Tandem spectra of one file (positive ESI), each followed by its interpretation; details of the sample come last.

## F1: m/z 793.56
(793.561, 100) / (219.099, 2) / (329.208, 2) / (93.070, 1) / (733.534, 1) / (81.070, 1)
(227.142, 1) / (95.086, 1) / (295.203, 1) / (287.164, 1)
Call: Small ions: 95.086 C7H11+, 93.070 C7H9+, 81.070 C6H9+. RT 495 s.

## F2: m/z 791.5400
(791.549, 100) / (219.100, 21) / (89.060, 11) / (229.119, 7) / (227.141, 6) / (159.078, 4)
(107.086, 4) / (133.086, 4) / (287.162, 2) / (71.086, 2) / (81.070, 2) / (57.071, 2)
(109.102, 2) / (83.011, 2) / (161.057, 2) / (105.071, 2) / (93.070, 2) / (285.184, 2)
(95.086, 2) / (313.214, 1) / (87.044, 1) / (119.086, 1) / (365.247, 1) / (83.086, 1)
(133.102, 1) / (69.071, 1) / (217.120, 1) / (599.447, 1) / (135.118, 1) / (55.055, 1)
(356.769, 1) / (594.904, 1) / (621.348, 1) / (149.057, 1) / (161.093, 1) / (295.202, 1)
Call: Small ions: 135.118 C10H15+, 133.102 C10H13+, 133.086 C6H13O3+, 119.086 C9H11+, 109.102 C8H13+, 107.086 C8H11+, 105.071 C8H9+, 95.086 C7H11+, 93.070 C7H9+, 89.060 C4H9O2+, 87.044 C4H7O2+, 81.070 C6H9+, 71.086 C5H11+, 69.071 C5H9+, 57.071 C4H9+. Possible markers: 133.086 (polyethylene glycol unit), 89.060 (polyethylene glycol unit). RT 503 s.

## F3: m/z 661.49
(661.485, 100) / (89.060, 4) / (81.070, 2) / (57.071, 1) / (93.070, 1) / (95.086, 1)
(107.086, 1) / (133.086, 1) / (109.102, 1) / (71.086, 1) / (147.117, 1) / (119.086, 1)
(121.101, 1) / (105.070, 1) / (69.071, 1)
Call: Small ions: 147.117 C11H15+, 133.086 C6H13O3+, 121.101 C9H13+, 119.086 C9H11+, 109.102 C8H13+, 107.086 C8H11+, 105.070 C8H9+, 95.086 C7H11+, 93.070 C7H9+, 89.060 C4H9O2+, 81.070 C6H9+, 57.071 C4H9+. Possible markers: 133.086 (polyethylene glycol unit), 89.060 (polyethylene glycol unit). RT 509 s.

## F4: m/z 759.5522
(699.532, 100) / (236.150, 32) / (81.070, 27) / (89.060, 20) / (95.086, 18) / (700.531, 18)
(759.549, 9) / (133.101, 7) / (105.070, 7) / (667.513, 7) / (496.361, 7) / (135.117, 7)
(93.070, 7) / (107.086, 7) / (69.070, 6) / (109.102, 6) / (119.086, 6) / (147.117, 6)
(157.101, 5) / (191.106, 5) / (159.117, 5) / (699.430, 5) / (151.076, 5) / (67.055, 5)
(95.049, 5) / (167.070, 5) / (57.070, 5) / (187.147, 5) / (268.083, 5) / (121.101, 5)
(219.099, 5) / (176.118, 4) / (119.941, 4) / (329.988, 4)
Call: Small ions: 159.117 C12H15+, 151.076 C9H11O2+, 147.117 C11H15+, 135.117 C10H15+, 133.101 C10H13+, 119.086 C9H11+, 109.102 C8H13+, 107.086 C8H11+, 105.070 C8H9+, 95.086 C7H11+, 95.049 C6H7O+, 93.070 C7H9+, 89.060 C4H9O2+, 81.070 C6H9+, 69.070 C5H9+, 67.055 C5H7+, 57.070 C4H9+. Possible markers: 89.060 (polyethylene glycol unit). RT 510 s.

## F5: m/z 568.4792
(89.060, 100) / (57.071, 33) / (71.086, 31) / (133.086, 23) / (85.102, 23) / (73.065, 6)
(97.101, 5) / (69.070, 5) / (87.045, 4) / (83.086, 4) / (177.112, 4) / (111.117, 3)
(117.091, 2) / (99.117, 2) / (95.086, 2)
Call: Small ions: 133.086 C6H13O3+, 97.101 C7H13+, 89.060 C4H9O2+, 85.102 C6H13+, 73.065 C4H9O+, 71.086 C5H11+. Possible markers: 133.086 (polyethylene glycol unit), 89.060 (polyethylene glycol unit). RT 493 s.

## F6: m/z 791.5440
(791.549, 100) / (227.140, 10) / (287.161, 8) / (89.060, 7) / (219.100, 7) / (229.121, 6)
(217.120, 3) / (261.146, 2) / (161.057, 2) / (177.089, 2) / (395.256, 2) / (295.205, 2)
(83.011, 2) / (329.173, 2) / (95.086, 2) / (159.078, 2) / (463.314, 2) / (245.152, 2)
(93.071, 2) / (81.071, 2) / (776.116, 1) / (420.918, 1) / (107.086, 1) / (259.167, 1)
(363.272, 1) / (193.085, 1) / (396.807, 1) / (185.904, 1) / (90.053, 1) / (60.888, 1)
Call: Small ions: 107.086 C8H11+, 95.086 C7H11+, 89.060 C4H9O2+, 81.071 C6H9+. Possible markers: 89.060 (polyethylene glycol unit). RT 499 s.

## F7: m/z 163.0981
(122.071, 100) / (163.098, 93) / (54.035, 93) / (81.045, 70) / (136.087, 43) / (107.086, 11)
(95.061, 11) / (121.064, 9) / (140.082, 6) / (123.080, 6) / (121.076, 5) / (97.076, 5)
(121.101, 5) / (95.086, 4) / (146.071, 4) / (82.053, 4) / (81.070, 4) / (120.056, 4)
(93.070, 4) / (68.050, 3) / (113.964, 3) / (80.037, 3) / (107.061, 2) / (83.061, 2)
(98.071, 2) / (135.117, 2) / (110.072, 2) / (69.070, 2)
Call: Small ions: 136.087 C7H10N3+, 123.080 C8H11O+, 122.071 C6H8N3+, 121.076 C7H9N2+, 107.086 C8H11+, 95.061 C5H7N2+, 81.045 C4H5N2+. RT 516 s.

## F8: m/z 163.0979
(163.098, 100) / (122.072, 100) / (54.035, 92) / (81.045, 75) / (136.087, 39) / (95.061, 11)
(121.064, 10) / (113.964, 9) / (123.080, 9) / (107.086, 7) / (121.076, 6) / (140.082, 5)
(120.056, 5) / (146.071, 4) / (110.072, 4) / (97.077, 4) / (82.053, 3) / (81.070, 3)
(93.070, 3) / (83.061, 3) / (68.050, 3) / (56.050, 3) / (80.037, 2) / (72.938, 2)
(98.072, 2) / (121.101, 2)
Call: Small ions: 136.087 C7H10N3+, 122.072 C6H8N3+, 121.076 C7H9N2+, 107.086 C8H11+, 95.061 C5H7N2+, 81.045 C4H5N2+. RT 504 s.

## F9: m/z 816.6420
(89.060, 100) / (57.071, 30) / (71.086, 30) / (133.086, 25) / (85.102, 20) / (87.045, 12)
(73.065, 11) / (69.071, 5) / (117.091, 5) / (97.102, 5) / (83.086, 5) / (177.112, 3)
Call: Small ions: 133.086 C6H13O3+, 117.091 C6H13O2+, 89.060 C4H9O2+, 87.045 C4H7O2+, 85.102 C6H13+, 73.065 C4H9O+. Possible markers: 133.086 (polyethylene glycol unit), 89.060 (polyethylene glycol unit). RT 516 s.

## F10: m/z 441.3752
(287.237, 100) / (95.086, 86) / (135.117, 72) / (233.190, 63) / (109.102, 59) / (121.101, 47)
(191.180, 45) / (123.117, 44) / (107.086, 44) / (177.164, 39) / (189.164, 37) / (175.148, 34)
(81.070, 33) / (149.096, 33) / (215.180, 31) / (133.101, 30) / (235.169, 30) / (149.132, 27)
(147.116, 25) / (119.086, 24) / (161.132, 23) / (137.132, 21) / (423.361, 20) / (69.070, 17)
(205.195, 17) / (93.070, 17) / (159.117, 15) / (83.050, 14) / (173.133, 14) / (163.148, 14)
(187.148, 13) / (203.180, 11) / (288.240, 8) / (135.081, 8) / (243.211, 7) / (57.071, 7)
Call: Small ions: 173.133 C13H17+, 163.148 C12H19+, 161.132 C12H17+, 159.117 C12H15+, 149.132 C11H17+, 149.096 C10H13O+, 137.132 C10H17+, 135.117 C10H15+, 135.081 C9H11O+, 133.101 C10H13+, 123.117 C9H15+, 121.101 C9H13+, 119.086 C9H11+, 109.102 C8H13+, 107.086 C8H11+, 95.086 C7H11+, 93.070 C7H9+, 83.050 C5H7O+, 81.070 C6H9+, 69.070 C5H9+, 57.071 C4H9+. RT 494 s.

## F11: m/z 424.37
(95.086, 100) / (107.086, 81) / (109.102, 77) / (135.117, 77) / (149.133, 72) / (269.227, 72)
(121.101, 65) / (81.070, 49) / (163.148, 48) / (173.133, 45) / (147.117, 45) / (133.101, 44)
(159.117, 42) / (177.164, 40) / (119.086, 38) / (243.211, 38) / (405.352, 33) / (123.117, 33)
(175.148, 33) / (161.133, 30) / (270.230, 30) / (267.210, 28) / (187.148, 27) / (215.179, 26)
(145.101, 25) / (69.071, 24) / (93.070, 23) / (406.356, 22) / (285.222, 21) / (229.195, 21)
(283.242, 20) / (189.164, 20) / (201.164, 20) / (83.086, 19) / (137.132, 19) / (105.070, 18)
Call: Small ions: 173.133 C13H17+, 163.148 C12H19+, 161.133 C12H17+, 159.117 C12H15+, 149.133 C11H17+, 147.117 C11H15+, 145.101 C11H13+, 137.132 C10H17+, 135.117 C10H15+, 133.101 C10H13+, 123.117 C9H15+, 121.101 C9H13+, 119.086 C9H11+, 109.102 C8H13+, 107.086 C8H11+, 105.070 C8H9+, 95.086 C7H11+, 93.070 C7H9+, 83.086 C6H11+, 81.070 C6H9+, 69.071 C5H9+. RT 501 s.

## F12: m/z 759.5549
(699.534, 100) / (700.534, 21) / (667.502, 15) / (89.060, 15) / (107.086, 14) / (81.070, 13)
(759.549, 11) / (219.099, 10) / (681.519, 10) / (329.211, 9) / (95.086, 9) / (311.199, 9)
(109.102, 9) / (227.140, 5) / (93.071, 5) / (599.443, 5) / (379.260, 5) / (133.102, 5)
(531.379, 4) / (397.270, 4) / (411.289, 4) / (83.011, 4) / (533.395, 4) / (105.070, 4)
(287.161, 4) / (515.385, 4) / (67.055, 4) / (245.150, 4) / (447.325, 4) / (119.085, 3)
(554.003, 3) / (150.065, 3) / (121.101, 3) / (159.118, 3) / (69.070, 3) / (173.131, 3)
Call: Small ions: 109.102 C8H13+, 107.086 C8H11+, 95.086 C7H11+, 89.060 C4H9O2+, 81.070 C6H9+. RT 506 s.

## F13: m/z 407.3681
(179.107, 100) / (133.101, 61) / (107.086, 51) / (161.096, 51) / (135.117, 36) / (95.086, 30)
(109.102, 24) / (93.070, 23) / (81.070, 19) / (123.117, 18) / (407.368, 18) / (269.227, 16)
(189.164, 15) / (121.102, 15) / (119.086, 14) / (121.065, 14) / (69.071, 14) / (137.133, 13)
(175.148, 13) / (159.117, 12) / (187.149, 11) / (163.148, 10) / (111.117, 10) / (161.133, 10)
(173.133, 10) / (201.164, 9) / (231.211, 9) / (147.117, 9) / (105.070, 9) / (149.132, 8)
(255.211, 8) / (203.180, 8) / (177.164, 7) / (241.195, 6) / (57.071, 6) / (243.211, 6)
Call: Small ions: 173.133 C13H17+, 163.148 C12H19+, 161.133 C12H17+, 159.117 C12H15+, 149.132 C11H17+, 147.117 C11H15+, 137.133 C10H17+, 135.117 C10H15+, 133.101 C10H13+, 123.117 C9H15+, 121.102 C9H13+, 121.065 C8H9O+, 119.086 C9H11+, 111.117 C8H15+, 109.102 C8H13+, 107.086 C8H11+, 105.070 C8H9+, 95.086 C7H11+, 93.070 C7H9+, 81.070 C6H9+, 69.071 C5H9+. RT 494 s.

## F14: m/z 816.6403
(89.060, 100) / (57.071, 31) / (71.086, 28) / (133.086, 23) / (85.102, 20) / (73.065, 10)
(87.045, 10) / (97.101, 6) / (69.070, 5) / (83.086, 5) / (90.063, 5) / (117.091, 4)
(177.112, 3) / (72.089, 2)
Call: Small ions: 133.086 C6H13O3+, 97.101 C7H13+, 89.060 C4H9O2+, 87.045 C4H7O2+, 85.102 C6H13+, 73.065 C4H9O+, 71.086 C5H11+. Possible markers: 133.086 (polyethylene glycol unit), 89.060 (polyethylene glycol unit). RT 516 s.

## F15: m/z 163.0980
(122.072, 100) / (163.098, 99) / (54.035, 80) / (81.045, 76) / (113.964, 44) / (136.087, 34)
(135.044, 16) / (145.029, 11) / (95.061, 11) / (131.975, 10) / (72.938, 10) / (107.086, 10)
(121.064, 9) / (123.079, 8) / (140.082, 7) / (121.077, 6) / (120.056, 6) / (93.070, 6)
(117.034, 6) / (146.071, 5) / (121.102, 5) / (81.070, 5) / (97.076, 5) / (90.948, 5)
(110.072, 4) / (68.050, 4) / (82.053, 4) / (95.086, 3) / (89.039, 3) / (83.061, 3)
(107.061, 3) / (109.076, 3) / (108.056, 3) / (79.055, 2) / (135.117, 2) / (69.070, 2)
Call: Small ions: 146.071 C8H8N3+, 136.087 C7H10N3+, 122.072 C6H8N3+, 121.102 C9H13+, 121.077 C7H9N2+, 120.056 C6H6N3+, 107.086 C8H11+, 95.061 C5H7N2+, 93.070 C7H9+, 81.045 C4H5N2+. RT 493 s.

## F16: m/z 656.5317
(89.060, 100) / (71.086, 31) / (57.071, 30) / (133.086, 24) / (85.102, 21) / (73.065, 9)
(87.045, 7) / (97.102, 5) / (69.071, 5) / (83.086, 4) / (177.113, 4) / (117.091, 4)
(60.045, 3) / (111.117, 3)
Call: Small ions: 133.086 C6H13O3+, 97.102 C7H13+, 89.060 C4H9O2+, 87.045 C4H7O2+, 85.102 C6H13+, 73.065 C4H9O+, 71.086 C5H11+. Possible markers: 133.086 (polyethylene glycol unit), 89.060 (polyethylene glycol unit). RT 492 s.

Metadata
Organism: Euphorbiaceae
Acquired on: Q-Exactive Plus
Preparation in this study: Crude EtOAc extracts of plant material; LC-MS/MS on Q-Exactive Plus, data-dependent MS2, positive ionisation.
This injection: method: Q-Exactive Plus, ddMS2, positive mode; extract: ethyl acetate; material: plant crude extract; setting: New Caledonia
Study: New Caledonian Euphorbiaceae part2
